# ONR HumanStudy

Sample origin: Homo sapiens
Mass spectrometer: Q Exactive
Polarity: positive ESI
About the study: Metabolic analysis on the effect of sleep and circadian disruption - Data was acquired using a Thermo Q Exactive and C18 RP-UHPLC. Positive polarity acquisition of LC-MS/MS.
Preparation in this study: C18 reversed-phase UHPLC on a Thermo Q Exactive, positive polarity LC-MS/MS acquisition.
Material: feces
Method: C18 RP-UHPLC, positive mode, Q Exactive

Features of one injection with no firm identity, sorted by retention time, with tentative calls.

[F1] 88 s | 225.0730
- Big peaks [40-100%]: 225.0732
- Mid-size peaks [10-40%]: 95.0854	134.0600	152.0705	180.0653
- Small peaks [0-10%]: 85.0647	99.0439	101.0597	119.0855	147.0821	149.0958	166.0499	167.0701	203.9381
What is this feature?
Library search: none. Formula: undetermined. Low-mass fragments fit 95.0854 C7H11+.

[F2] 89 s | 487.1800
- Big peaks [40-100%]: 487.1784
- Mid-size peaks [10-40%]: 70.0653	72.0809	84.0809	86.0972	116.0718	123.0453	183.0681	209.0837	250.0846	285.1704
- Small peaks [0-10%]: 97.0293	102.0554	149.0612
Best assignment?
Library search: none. Formula: undetermined. Low-mass fragments fit 102.0554 C4H8NO2+, 97.0293 C5H5O2+, 86.0972 C5H12N+, 84.0809 C5H10N+, 72.0809 C4H10N+, 70.0653 C4H8N+.

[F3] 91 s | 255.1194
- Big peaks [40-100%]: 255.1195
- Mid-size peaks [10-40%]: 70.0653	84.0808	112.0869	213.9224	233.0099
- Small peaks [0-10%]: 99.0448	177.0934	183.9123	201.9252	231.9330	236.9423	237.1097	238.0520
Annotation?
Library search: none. Formula: undetermined. Precursor loses H2O to 237.1097. Low-mass fragments fit 99.0448 C5H7O2+.

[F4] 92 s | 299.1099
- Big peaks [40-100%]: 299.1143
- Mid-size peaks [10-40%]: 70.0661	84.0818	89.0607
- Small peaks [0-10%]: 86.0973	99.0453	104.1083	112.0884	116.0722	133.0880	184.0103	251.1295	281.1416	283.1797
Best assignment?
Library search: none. Formula: undetermined. Low-mass fragments fit 89.0607 C4H9O2+, 86.0973 C5H12N+, 84.0818 C5H10N+, 70.0661 C4H8N+.

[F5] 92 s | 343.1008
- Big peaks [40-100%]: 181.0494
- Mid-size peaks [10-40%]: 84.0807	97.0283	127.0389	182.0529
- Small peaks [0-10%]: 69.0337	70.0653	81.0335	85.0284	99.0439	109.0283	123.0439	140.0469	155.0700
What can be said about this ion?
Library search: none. Formula: undetermined. Precursor loses C6H10O5 to 181.0494. Low-mass fragments fit 85.0284 C4H5O2+, 84.0807 C5H10N+, 70.0653 C4H8N+.

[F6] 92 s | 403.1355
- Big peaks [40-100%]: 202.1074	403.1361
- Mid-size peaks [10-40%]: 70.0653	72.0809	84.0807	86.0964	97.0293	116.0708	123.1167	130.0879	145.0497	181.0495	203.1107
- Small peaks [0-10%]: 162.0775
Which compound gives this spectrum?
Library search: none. Candidate ion formulas, none certain: C16H23N2O10+ (86% of fragment height). Low-mass fragments fit 123.1167 C9H15+, 116.0708 C5H10NO2+, 97.0293 C5H5O2+, 86.0964 C5H12N+, 84.0807 C5H10N+, 72.0809 C4H10N+, 70.0653 C4H8N+.

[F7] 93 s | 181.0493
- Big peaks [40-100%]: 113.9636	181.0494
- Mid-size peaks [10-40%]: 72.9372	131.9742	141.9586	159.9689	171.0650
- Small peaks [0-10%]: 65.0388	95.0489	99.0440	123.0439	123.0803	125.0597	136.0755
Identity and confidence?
Ion formula C9H9O4+; adduct and structure open. Some main peaks are unassigned, so the spectrum may be mixed.

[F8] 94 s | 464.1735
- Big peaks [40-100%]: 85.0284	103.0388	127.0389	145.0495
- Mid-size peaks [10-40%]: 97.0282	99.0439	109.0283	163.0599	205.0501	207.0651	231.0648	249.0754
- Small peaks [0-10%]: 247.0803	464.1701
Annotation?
Tentatively COc1cc(OC2OC(COC(=O)CC(C)(O)CC(=O)O)C(O)C(O)C2O)ccc1O or a related isomer (C19H26O12, [M+NH4]+).
Annotated peaks: 85.0284 C4H5O2+; 97.0282 C5H5O2+; 99.0439 C5H7O2+; 103.0388 C4H7O3+; 109.0283 C6H5O2+; 127.0389 C6H7O3+; 145.0495 C6H9O4+; 163.0599 C6H11O5+; 205.0501 C11H9O4+; 207.0651 C11H11O4+; 231.0648 C13H11O4+; 247.0803 C10H15O7+; 249.0754 C13H13O5+
Candidates for C19H26O12 [M+NH4]+, with the chance of each: COc1cc(OC2OC(COC(=O)CC(C)(O)CC(=O)O)C(O)C(O)C2O)ccc1O 28%; not listed 72%

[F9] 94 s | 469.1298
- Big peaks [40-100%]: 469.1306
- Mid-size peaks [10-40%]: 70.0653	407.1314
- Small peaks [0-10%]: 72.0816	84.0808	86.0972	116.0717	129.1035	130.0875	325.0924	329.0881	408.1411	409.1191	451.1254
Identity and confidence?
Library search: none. Formula: undetermined. Low-mass fragments fit 86.0972 C5H12N+, 84.0808 C5H10N+, 72.0816 C4H10N+, 70.0653 C4H8N+.

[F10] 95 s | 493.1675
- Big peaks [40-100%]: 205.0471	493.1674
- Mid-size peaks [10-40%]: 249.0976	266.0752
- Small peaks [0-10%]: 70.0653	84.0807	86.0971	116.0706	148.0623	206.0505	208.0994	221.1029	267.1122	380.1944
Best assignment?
C22H30NaO11+; most likely C22H30O11 as [M+Na]+. No structure assigned. A better scan would help confirm this.
Annotated peaks: 205.0471 C9H10NaO4+; 221.1029 C9H17O6+; 249.0976 C10H17O7+; 266.0752 C11H15NaO6+•; 493.1674 C22H30NaO11+ precursor
Candidates for C22H30O11 [M+Na]+, with the chance of each: COc1cc(C(O)C(CO)Oc2c(OC)cc(C(O)C(O)CO)cc2OC)cc(OC)c1O (in silico) 16%; not listed 84%

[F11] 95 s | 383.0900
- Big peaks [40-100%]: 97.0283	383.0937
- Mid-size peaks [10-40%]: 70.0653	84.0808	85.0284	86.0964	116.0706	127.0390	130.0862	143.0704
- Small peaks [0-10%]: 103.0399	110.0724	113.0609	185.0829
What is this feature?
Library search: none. Formula: undetermined. Low-mass fragments fit 116.0706 C5H10NO2+, 86.0964 C5H12N+, 85.0284 C4H5O2+, 84.0808 C5H10N+, 70.0653 C4H8N+.

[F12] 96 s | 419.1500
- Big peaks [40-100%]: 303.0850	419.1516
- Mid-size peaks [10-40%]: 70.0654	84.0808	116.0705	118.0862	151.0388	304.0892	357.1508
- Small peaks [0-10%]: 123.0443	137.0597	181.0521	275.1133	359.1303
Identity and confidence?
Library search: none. Formula: undetermined. Precursor loses C2H4O2 to 359.1303. Low-mass fragments fit 118.0862 C5H12NO2+, 116.0705 C5H10NO2+, 84.0808 C5H10N+, 70.0654 C4H8N+.

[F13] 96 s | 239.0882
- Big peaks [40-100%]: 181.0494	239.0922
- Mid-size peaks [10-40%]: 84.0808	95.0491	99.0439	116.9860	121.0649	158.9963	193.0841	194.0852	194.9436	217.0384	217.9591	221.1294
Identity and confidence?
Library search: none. Formula: undetermined.

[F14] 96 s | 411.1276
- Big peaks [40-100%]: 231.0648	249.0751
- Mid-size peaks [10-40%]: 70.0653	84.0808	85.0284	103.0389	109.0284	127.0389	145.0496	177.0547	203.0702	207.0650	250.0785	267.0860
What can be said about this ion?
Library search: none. Formula: undetermined. Precursor loses C6H10O5 to 249.0751, C6H12O6 to 231.0648. Low-mass fragments fit 103.0389 C4H7O3+, 85.0284 C4H5O2+, 84.0808 C5H10N+, 70.0653 C4H8N+.

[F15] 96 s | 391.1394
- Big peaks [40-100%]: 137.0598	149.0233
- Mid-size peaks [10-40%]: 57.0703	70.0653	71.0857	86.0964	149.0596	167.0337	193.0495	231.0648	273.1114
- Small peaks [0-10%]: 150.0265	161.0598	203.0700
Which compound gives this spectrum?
Reads as calcium adduct ion (CaC14H27N2O8+).
